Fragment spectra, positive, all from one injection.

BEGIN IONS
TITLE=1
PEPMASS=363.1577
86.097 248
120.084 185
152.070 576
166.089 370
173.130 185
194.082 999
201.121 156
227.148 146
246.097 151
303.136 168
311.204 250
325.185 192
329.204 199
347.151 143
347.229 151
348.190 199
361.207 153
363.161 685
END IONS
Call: Losses from the precursor: C2H4O2 to 303.136. Small ions: 86.097 C5H12N+. Possible markers: 86.097 (leucine or isoleucine immonium). Retention 169 s.

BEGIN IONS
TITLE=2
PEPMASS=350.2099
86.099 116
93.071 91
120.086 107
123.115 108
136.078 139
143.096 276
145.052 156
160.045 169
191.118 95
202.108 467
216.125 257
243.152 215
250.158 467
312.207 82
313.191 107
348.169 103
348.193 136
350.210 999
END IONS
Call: [M+H]+ of C18H27N3O4; a weak lead is Phe-Ala-Leu, CC(C)CC(NC(=O)C(C)NC(=O)C(N)Cc1ccccc1)C(=O)O or something close to it. This scan alone may not settle the call. Retention 169 s.
Annotated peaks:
- 86.099 C5H12N+
- 93.071 C7H9+
- 136.078 C8H10NO+
- 145.052 C6H9O4+
- 191.118 C11H15N2O+
- 202.108 C9H16NO4+
- 216.125 C10H18NO4+
- 243.152 C15H19N2O+
- 250.158 C13H20N3O2+
- 350.210 C18H28N3O4+ precursor
Chance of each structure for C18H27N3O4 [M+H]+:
- Ala-Phe-Leu, CC(C)CC(NC(=O)C(Cc1ccccc1)NC(=O)C(C)N)C(=O)O, p=11%
- Phe-Ala-Leu, CC(C)CC(NC(=O)C(C)NC(=O)C(N)Cc1ccccc1)C(=O)O, p=5%
- Leu-Ala-Phe, CC(C)CC(N)C(=O)NC(C)C(=O)NC(Cc1ccccc1)C(=O)O, p=4%
- Phe-Leu-Ala, CC(C)CC(NC(=O)C(N)Cc1ccccc1)C(=O)NC(C)C(=O)O, p=3%
- Phe-Ala-Ile, CCC(C)C(NC(=O)C(C)NC(=O)C(N)Cc1ccccc1)C(=O)O, p=3%
- something else, p=74%

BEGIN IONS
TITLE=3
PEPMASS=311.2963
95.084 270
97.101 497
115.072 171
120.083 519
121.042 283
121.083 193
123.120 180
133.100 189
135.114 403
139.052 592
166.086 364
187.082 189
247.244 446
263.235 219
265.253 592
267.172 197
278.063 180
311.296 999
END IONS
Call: Ion formula probably C20H39O2+. Much of the strong signal is not assigned to this ion. Retention 170 s.

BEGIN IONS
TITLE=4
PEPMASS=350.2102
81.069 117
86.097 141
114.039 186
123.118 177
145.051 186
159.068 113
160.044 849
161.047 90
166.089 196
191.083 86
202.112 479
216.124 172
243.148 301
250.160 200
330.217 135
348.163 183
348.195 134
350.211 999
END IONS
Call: Ion formula probably C18H28N3O4+. This scan alone may not settle the call. Retention 170 s.
Annotated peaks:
- 86.097 C5H12N+
- 123.118 C9H15+
- 145.051 C6H9O4+
- 159.068 C7H11O4+
- 166.089 C9H12NO2+
- 191.083 C10H11N2O2+
- 216.124 C10H18NO4+
- 250.160 C13H20N3O2+
- 350.211 C18H28N3O4+ precursor
Chance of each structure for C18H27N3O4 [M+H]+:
- Leu-Ala-Phe, CC(C)CC(N)C(=O)NC(C)C(=O)NC(Cc1ccccc1)C(=O)O, p=6%
- Ala-Leu-Phe, CC(C)CC(NC(=O)C(C)N)C(=O)NC(Cc1ccccc1)C(=O)O, p=5%
- Ala-Ile-Phe, CCC(C)C(NC(=O)C(C)N)C(=O)NC(Cc1ccccc1)C(=O)O, p=5%
- Ile-Ala-Phe, CCC(C)C(N)C(=O)NC(C)C(=O)NC(Cc1ccccc1)C(=O)O, p=4%
- something else, p=80%

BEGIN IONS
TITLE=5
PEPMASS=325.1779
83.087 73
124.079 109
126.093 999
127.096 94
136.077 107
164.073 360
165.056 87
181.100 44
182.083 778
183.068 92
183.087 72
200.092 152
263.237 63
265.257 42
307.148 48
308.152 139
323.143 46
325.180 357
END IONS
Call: Ion formula probably C16H25N2O5+. Retention 171 s.
Annotated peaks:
- 83.087 C6H11+
- 126.093 C7H12NO+
- 136.077 C8H10NO+
- 164.073 C9H10NO2+
- 165.056 C9H9O3+
- 182.083 C9H12NO3+
- 183.068 C9H11O4+
- 200.092 C9H14NO4+
- 308.152 C16H22NO5+ loss of NH3
- 325.180 C16H25N2O5+ precursor

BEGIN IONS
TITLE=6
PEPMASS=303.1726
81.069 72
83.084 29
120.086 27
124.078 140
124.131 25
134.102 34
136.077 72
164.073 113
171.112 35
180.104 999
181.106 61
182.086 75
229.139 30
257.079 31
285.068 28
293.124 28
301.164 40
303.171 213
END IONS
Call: Likely formula C17H22N2O3 ([M+H]+, ion C17H23N2O3+). Retention 171 s.
Annotated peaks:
- 81.069 C6H9+
- 124.078 C7H10NO+
- 136.077 C8H10NO+
- 164.073 C9H10NO2+
- 180.104 C10H14NO2+

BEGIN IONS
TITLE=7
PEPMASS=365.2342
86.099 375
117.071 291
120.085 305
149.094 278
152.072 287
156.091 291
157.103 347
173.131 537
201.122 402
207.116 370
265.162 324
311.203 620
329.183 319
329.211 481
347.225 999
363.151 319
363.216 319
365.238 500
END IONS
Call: Ion formula probably C21H33O5+. Retention 171 s.

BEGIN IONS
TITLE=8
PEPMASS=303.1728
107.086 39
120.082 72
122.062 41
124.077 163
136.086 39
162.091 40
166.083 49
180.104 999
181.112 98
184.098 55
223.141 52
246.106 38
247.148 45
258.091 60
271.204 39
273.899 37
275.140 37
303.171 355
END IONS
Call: Likely formula C17H22N2O3 ([M+H]+, ion C17H23N2O3+). This scan alone may not settle the call. Retention 172 s.
Annotated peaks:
- 120.082 C8H10N+
- 122.062 C7H8NO+
- 124.077 C7H10NO+
- 162.091 C10H12NO+
- 180.104 C10H14NO2+
- 184.098 C9H14NO3+
- 247.148 C14H19N2O2+ loss of C3H4O
- 303.171 C17H23N2O3+ precursor

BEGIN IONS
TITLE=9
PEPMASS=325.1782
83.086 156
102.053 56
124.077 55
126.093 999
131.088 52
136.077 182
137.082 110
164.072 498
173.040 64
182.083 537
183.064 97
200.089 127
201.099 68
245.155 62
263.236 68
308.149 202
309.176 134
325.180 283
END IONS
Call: Ion formula probably C16H25N2O5+. The call may need more than this one scan. Retention 172 s.
Annotated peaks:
- 83.086 C6H11+
- 124.077 C7H10NO+
- 126.093 C7H12NO+
- 131.088 C10H11+
- 136.077 C8H10NO+
- 137.082 C5H13O4+
- 164.072 C9H10NO2+
- 182.083 C9H12NO3+
- 308.149 C16H22NO5+ loss of NH3
- 325.180 C16H25N2O5+ precursor

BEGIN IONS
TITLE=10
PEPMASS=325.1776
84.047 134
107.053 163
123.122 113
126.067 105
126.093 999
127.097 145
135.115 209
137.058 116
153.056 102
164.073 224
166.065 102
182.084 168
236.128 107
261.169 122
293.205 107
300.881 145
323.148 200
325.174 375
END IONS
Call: Ion formula probably C16H25N2O5+. This scan alone may not settle the call. Retention 174 s.
Annotated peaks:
- 126.093 C7H12NO+
- 135.115 C5H15N2O2+
- 137.058 C3H9N2O4+
- 153.056 C8H9O3+
- 164.073 C9H10NO2+
- 182.084 C9H12NO3+
- 236.128 C13H18NO3+ loss of C3H7NO2

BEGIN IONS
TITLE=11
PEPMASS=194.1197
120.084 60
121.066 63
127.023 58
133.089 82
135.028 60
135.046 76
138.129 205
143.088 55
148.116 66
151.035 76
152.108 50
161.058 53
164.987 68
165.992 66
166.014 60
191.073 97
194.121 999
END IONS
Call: Ion formula probably C11H16NO2+. Retention 175 s.

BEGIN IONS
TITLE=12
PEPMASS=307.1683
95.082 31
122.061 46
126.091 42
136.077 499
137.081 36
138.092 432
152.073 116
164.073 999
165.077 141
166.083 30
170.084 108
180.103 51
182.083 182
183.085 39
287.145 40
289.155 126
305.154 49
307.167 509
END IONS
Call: Ion formula probably C16H23N2O4+. This scan alone may not settle the call. Retention 175 s.
Annotated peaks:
- 122.061 C7H8NO+
- 126.091 C7H12NO+
- 136.077 C8H10NO+
- 138.092 C8H12NO+
- 152.073 C8H10NO2+
- 164.073 C9H10NO2+
- 170.084 C8H12NO3+
- 180.103 C10H14NO2+
- 182.083 C9H12NO3+
- 289.155 C16H21N2O3+ loss of H2O
- 307.167 C16H23N2O4+ precursor

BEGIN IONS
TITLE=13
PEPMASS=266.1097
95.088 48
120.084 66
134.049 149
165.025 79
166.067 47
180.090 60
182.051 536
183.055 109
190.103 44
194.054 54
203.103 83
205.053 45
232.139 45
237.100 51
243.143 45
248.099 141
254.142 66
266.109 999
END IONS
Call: [M+H]+ of C11H15N5OS; best candidate, uncertain: CSc1nc(NCC=C(C)CO)c2[nH]cnc2n1. Retention 175 s.
Annotated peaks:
- 95.088 C7H11+
- 165.025 C6H5N4S+
- 180.090 C7H10N5O+ loss of C4H6S
- 182.051 C6H8N5S+ loss of C5H8O
- 248.099 C11H14N5S+ loss of H2O
- 266.109 C11H16N5OS+ precursor
Chance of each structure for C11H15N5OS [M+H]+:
- CSc1nc(NCC=C(C)CO)c2[nH]cnc2n1, p=68%
- something else, p=32%

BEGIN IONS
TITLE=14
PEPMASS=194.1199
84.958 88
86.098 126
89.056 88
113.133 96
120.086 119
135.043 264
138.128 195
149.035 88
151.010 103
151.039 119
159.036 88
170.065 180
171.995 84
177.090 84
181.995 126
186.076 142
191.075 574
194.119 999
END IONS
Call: Ion formula probably C11H16NO2+. This scan alone may not settle the call. Retention 176 s.

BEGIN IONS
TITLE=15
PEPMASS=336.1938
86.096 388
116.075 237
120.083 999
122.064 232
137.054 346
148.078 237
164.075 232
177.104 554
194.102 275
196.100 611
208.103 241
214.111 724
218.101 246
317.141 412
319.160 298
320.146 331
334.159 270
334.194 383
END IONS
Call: [M+H]+ of C17H25N3O4; a weak lead is Gly-Leu-Phe, CC(C)CC(NC(=O)CN)C(=O)NC(Cc1ccccc1)C(=O)O or something close to it. This scan alone may not settle the call. Retention 177 s.
Annotated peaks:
- 86.096 C5H12N+
- 120.083 C8H10N+
- 148.078 C9H10NO+
- 177.104 C10H13N2O+
- 196.100 C10H14NO3+
- 214.111 C10H16NO4+

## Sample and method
Species: Mus musculus
MS platform: maXis
Preparation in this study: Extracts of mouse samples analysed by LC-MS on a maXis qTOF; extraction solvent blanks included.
Sample: genotype: Cd8a knockout; model: MUP-uPA
Project: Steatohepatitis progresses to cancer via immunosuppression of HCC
Tags: HCC, NAFLD, NASH
